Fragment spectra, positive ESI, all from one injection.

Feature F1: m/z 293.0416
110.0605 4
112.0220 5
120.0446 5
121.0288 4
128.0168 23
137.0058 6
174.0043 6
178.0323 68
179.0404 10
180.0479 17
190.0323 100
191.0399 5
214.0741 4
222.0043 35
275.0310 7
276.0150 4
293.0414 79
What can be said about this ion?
Ion C13H13N2O2S2+, likely [M+H]+ of C13H12N2O2S2; structure open. Retention time: 6.8 min.
Ranked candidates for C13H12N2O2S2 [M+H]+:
O=CC1=CSC(C2CSC(c3ccccc3O)=N2)N1 (in silico): 15%
not listed: 85%
Annotated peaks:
293.0414 C13H13N2O2S2+ (precursor)
276.0150 C13H10NO2S2+ (loss of NH3)
275.0310 C13H11N2OS2+ (loss of H2O)
222.0043 C10H8NOS2+ (loss of C3H5NO)
190.0323 C10H8NOS+ (loss of C3H5NOS)
180.0479 C9H10NOS+ (loss of C4H3NOS)
178.0323 C9H8NOS+ (loss of C4H5NOS)
174.0043 C6H8NOS2+ (loss of C7H5NO)
137.0058 C7H5OS+ (loss of C6H8N2OS)
128.0168 C5H6NOS+ (loss of C8H7NOS)
121.0288 C7H5O2+ (loss of C6H8N2S2)
120.0446 C7H6NO+ (loss of C6H7NOS2)
112.0220 C5H6NS+ (loss of C8H7NO2S)
110.0605 C6H8NO+ (loss of C7H5NOS2)

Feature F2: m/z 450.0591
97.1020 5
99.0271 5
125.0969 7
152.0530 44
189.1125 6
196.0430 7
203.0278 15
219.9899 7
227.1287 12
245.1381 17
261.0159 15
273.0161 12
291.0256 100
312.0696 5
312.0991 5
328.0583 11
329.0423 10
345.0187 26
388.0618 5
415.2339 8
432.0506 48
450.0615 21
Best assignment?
Losses from the precursor: H2O to 432.0506. By mass alone: 125.0969 C8H13O+. Formula candidates: C14H22NNaO10PS+ (score 0.18, explains 91%). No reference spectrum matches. Retention time: 6.8 min.

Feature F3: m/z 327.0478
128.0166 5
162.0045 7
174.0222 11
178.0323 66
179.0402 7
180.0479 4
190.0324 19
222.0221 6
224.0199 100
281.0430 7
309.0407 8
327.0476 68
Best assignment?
Best ion formula, uncertain: C13H15N2O4S2+. Retention time: 6.9 min.
Annotated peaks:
327.0476 C13H15N2O4S2+ (precursor)
281.0430 C12H13N2O2S2+ (loss of CH2O2)
224.0199 C10H10NOS2+ (loss of C3H5NO3)
222.0221 C10H8NO3S+ (loss of C3H7NOS)
190.0324 C10H8NOS+ (loss of C3H7NO3S)
180.0479 C9H10NOS+ (loss of C4H5NO3S)
178.0323 C9H8NOS+ (loss of C4H7NO3S)
174.0222 C6H8NO3S+ (loss of C7H7NOS)
162.0045 C5H8NOS2+ (loss of C8H7NO3)
128.0166 C5H6NOS+ (loss of C8H9NO3S)

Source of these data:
Organism or sample type: Escherichia coli
Acquired on: Q Exactive
Method: with iron addition
Treatment: domoic acid
Strain: Nissle
Material: culture extract
Study: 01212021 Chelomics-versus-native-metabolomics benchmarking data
